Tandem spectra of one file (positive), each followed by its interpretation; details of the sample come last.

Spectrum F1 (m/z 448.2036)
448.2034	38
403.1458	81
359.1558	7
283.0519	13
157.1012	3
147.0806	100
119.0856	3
Mass differences fit C2H7N to 403.1458. Formula candidates: C28H31ClNO2+ 0.22. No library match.

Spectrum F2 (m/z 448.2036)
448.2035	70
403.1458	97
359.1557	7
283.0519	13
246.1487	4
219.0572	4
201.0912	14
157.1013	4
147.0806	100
Mass differences fit C2H7N to 403.1458. Formula candidates: C28H31ClNO2+ 0.22. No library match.

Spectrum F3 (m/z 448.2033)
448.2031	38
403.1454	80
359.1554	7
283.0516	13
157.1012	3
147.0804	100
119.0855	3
Mass differences fit C2H7N to 403.1454. Formula candidates: C28H31ClNO2+ 0.12; C27H31NO3P+ 0.11. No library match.

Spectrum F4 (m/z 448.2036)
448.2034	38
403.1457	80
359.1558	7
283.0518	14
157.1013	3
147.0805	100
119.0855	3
Mass differences fit C2H7N to 403.1457. Formula candidates: C28H31ClNO2+ 0.19. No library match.

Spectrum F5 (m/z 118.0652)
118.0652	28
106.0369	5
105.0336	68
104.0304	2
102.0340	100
Ion formula C8H8N+; adduct and structure open. This scan alone may not settle the call.
Peaks: 102.0340: C7H4N+ (CH4 lost) | 118.0652: C8H8N+ (precursor)

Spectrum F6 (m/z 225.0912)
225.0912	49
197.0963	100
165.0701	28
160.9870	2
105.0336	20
[M+H-H2O]+ of C15H14O3; best candidate, uncertain: methyl 2-hydroxy-2,2-diphenylacetate, COC(=O)C(O)(c1ccccc1)c1ccccc1.
Candidates for C15H14O3 [M+H-H2O]+, with the chance of each: 0.69 methyl 2-hydroxy-2,2-diphenylacetate, COC(=O)C(O)(c1ccccc1)c1ccccc1 | 0.31 not listed
Peaks: 105.0336: C7H5O+ | 165.0701: C13H9+ (C2H4O2 lost) | 197.0963: C14H13O+ (CO lost) | 225.0912: C15H13O2+ (precursor)

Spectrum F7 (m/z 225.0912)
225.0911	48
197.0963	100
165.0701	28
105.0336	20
[M+H-H2O]+ of C15H14O3; best candidate, uncertain: methyl 2-hydroxy-2,2-diphenylacetate, COC(=O)C(O)(c1ccccc1)c1ccccc1.
Candidates for C15H14O3 [M+H-H2O]+, with the chance of each: 0.69 methyl 2-hydroxy-2,2-diphenylacetate, COC(=O)C(O)(c1ccccc1)c1ccccc1 | 0.31 not listed
Peaks: 105.0336: C7H5O+ | 165.0701: C13H9+ (C2H4O2 lost) | 197.0963: C14H13O+ (CO lost) | 225.0911: C15H13O2+ (precursor)

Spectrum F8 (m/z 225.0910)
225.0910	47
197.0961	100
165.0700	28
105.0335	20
[M+H-H2O]+ of C15H14O3; best candidate, uncertain: methyl 2-hydroxy-2,2-diphenylacetate, COC(=O)C(O)(c1ccccc1)c1ccccc1.
Candidates for C15H14O3 [M+H-H2O]+, with the chance of each: 0.69 methyl 2-hydroxy-2,2-diphenylacetate, COC(=O)C(O)(c1ccccc1)c1ccccc1 | 0.31 not listed
Peaks: 105.0335: C7H5O+ | 165.0700: C13H9+ (C2H4O2 lost) | 197.0961: C14H13O+ (CO lost) | 225.0910: C15H13O2+ (precursor)
